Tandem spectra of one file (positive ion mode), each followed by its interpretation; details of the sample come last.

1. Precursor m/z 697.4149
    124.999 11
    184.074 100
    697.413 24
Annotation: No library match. Tentative formulas, best first: C35H62NaO12+, score 0.15. RT 14.1 min.

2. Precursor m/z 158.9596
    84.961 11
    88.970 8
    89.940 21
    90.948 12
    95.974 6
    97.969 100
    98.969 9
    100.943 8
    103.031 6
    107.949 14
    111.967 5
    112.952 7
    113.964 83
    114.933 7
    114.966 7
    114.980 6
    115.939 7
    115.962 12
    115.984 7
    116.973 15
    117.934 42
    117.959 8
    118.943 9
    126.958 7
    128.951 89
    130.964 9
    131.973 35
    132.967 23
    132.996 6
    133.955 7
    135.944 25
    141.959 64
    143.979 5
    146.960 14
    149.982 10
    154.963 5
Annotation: Reads as inorganic or metal-containing ion. RT 15.0 min.

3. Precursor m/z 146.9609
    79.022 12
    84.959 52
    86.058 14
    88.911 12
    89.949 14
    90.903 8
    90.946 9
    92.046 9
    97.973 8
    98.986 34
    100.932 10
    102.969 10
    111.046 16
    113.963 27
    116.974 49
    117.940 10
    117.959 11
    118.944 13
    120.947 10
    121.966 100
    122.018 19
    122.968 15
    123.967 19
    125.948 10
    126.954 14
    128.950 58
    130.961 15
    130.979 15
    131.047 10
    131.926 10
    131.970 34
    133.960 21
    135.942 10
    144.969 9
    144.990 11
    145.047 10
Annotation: Reads as inorganic or metal-containing ion. RT 15.0 min.

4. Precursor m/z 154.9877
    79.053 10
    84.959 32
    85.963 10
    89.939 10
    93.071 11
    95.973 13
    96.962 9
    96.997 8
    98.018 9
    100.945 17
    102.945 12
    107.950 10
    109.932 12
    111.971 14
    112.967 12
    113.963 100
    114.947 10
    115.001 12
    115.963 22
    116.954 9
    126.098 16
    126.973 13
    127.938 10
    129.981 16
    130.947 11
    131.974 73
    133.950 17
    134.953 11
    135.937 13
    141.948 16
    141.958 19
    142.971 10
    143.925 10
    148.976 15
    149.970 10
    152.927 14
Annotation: Reads as inorganic or metal-containing ion. RT 15.0 min.

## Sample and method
Organism: Homo sapiens
MS platform: maXis 4G
Preparation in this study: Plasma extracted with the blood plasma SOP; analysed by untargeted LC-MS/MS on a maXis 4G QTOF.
Material: blood plasma
Clinical group: healthy
Project: Nobel twin study blood plasma
Repository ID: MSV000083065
